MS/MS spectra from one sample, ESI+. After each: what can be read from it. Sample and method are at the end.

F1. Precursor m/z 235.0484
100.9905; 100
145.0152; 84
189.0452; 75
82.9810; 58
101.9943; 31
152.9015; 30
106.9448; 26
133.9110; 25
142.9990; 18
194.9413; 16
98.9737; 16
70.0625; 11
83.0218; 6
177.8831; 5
Reads as calcium adduct ion (CaC7H15O6+). Retention 2.6 min.

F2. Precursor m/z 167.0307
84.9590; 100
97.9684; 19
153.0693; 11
Reads as inorganic or metal-containing ion. This scan alone may not settle the call. Retention 2.5 min.

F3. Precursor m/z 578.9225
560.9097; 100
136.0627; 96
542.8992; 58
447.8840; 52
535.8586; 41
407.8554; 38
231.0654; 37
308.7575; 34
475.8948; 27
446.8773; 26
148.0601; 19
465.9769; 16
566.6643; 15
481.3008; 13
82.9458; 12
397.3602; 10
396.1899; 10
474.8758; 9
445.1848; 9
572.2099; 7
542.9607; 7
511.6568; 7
Reads as inorganic or metal-containing ion. Retention 2.7 min.

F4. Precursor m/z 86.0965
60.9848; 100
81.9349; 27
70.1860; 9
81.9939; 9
Ion formula probably C5H12N+. Some main peaks are unassigned, so the spectrum may be mixed. Retention 2.5 min.

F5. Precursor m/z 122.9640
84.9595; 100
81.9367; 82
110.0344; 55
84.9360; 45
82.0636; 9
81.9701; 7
Reads as inorganic or metal-containing ion. Retention 2.7 min.

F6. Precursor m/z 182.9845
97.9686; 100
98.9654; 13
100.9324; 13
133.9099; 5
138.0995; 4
Reads as inorganic or metal-containing ion. Retention 2.7 min.

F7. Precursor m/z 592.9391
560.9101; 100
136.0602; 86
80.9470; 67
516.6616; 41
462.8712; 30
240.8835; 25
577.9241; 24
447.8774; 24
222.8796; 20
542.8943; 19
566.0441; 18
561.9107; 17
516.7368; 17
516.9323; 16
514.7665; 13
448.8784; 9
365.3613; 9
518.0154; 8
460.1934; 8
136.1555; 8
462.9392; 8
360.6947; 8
Reads as inorganic or metal-containing ion. Retention 2.7 min.

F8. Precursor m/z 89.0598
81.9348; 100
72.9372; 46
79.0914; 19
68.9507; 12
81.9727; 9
Ion formula probably C4H9O2+. This scan alone may not settle the call. Some main peaks are unassigned, so the spectrum may be mixed. Retention 2.7 min.

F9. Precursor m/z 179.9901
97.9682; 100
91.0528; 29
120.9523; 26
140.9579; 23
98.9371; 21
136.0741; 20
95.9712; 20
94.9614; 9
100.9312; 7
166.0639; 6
Reads as inorganic or metal-containing ion. Retention 2.5 min.

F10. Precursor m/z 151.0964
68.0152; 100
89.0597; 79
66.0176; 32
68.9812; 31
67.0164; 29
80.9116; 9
Ion C6H15O4+, likely [M+H]+ of C6H14O4; structure open. Some main peaks are unassigned, so the spectrum may be mixed. Retention 2.6 min.

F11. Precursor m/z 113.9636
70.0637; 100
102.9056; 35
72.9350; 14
Reads as inorganic or metal-containing ion. This scan alone may not settle the call. Retention 2.5 min.

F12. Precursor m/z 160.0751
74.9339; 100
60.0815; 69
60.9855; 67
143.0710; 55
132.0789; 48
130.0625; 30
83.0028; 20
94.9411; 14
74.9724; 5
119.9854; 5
Ion formula probably C10H10NO+. This scan alone may not settle the call. Some main peaks are unassigned, so the spectrum may be mixed. Retention 2.6 min.

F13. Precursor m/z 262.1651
85.0283; 100 (C4H5O2+ (C8H19NO3 lost))
145.0482; 22
84.9597; 19
102.0559; 16
185.0786; 15
146.0444; 10 (C5H8NO4+ (C7H16O lost))
156.8881; 9
86.0303; 9
80.9460; 5
Ion formula probably C12H24NO5+. This scan alone may not settle the call. Retention 2.5 min.

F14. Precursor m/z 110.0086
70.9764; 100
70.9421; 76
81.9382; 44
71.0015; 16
Reads as inorganic or metal-containing ion. Retention 2.6 min.

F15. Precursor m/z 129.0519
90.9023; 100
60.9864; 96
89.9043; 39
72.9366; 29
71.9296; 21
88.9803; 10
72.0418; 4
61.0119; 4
Reads as inorganic or metal-containing ion. Retention 2.6 min.

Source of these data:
Organism: Homo sapiens
Acquired on: 6540 Q-TOF LC/MS
Preparation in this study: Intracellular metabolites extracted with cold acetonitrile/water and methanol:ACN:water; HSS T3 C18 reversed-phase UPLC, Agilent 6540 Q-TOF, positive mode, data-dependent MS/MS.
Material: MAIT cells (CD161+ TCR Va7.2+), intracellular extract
Time: 16 h
Treatment: IL-12/IL-18 cytokines
Project: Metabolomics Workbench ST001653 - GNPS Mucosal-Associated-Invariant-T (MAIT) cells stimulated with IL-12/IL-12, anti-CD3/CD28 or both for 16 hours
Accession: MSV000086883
